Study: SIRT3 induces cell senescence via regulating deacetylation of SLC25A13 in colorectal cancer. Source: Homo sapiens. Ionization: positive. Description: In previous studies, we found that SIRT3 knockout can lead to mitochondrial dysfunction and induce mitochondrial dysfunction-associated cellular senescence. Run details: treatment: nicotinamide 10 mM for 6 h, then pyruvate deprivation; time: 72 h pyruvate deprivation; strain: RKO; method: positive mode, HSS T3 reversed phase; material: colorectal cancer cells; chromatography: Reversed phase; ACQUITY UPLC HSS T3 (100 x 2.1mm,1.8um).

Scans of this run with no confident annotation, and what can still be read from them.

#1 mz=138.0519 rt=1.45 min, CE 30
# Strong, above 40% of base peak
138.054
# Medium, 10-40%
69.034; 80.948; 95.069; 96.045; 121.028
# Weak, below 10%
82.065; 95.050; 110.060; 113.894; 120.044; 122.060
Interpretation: Composition C5H9NNaO2+; not identified further. Another ion of the same compound would help confirm this.

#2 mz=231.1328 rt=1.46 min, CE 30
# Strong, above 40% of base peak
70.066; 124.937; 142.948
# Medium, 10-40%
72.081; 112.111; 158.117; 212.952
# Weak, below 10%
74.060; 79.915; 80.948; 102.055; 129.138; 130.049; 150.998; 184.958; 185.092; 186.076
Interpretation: Composition C10H19N2O4+; not identified further. Another ion of the same compound would help confirm this. Some main peaks are unassigned, so the spectrum may be mixed.

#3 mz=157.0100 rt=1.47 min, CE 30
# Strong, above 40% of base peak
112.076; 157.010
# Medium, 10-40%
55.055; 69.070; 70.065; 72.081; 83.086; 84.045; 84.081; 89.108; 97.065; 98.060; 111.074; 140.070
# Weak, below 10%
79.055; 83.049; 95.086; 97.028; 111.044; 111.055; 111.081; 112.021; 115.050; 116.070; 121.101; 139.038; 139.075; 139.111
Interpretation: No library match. No confident formula.
